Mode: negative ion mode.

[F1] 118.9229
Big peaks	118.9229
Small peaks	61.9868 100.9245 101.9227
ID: Reads as inorganic or metal-containing ion. This scan alone may not settle the call. Estimated probability 0.78. The spectrum may be mixed. It comes off at 2223 s. CE 21.5.

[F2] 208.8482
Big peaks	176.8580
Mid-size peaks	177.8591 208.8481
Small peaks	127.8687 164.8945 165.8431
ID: Reads as inorganic or metal-containing ion. Estimated probability 0.80. It comes off at 2223 s. CE 21.5.

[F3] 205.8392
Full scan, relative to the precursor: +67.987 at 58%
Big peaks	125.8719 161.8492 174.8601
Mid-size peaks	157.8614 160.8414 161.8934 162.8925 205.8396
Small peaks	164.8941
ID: Reads as inorganic or metal-containing ion. Estimated probability 0.80. It comes off at 2223 s. CE 21.5.

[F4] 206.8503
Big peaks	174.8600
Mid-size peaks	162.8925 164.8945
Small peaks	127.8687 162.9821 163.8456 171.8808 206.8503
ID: Reads as inorganic or metal-containing ion. Estimated probability 0.80. The spectrum may be mixed. It comes off at 2224 s. CE 21.5.

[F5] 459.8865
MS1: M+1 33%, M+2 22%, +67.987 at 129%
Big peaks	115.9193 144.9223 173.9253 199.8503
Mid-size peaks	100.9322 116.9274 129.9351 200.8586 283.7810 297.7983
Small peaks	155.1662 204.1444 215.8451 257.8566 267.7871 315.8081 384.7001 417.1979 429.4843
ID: Reads as inorganic or metal-containing ion. Estimated probability 0.80. It comes off at 2224 s. CE 21.5.

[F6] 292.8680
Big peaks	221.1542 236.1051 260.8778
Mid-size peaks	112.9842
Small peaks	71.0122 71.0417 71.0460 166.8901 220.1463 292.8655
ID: Reads as inorganic or metal-containing ion. This scan alone may not settle the call. Estimated probability 0.78. The spectrum may be mixed. It comes off at 2224 s. CE 21.5.

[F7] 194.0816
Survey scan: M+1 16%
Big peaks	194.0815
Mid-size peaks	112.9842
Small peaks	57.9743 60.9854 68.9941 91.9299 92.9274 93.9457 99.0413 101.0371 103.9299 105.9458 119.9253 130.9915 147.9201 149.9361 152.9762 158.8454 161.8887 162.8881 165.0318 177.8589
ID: Reads as inorganic or metal-containing ion. This scan alone may not settle the call. Estimated probability 0.78. It comes off at 2225 s. CE 21.5.

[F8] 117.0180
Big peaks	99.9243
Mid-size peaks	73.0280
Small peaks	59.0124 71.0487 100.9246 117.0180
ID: Reads as inorganic or metal-containing ion. Estimated probability 0.80. The spectrum may be mixed. It comes off at 2226 s. CE 21.5.

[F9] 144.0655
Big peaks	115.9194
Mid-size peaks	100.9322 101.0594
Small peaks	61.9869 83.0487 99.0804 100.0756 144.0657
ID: Reads as inorganic or metal-containing ion. Estimated probability 0.80. It comes off at 2226 s. CE 21.5.

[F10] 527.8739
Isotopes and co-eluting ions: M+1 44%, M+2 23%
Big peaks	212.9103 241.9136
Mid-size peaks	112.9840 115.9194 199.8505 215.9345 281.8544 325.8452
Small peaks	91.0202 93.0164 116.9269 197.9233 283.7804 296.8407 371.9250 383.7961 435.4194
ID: Reads as inorganic or metal-containing ion. Estimated probability 0.80. It comes off at 2227 s. CE 21.5.

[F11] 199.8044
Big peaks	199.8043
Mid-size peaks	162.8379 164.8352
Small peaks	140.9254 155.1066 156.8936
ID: Reads as inorganic or metal-containing ion. This scan alone may not settle the call. Estimated probability 0.78. It comes off at 2228 s. CE 21.5.

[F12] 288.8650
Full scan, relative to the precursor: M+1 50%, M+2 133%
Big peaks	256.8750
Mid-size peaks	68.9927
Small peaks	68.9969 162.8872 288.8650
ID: Reads as inorganic or metal-containing ion. This scan alone may not settle the call. Estimated probability 0.78. It comes off at 2229 s. CE 21.5.

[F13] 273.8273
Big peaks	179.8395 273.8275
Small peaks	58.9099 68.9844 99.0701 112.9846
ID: Reads as inorganic or metal-containing ion. Estimated probability 0.65. It comes off at 2229 s. CE 21.5.

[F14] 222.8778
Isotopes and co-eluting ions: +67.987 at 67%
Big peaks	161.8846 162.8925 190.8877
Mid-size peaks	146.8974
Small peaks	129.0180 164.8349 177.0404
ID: Reads as inorganic or metal-containing ion. Estimated probability 0.80. It comes off at 2230 s. CE 21.5.

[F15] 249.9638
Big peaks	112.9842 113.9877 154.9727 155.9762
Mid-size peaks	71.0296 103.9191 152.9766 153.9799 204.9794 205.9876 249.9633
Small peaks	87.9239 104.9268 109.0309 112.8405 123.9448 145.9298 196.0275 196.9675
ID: Reads as inorganic or metal-containing ion. Estimated probability 0.80. The spectrum may be mixed. It comes off at 2231 s. CE 21.5.

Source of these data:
Sample origin: Solanum lycopersicum
Acquired on: Thermo Q Exactive Plus Orbitrap
Sample: treatment: control (no waterlogging); strain: Moneymaker; material: roots; method: C30 reversed phase, negative mode; extract: isopropanol/chloroform/methanol lipid extraction; chromatography: Reversed phase; Thermo Accucore C30 (150 x 2.1mm,2.6um)
Project: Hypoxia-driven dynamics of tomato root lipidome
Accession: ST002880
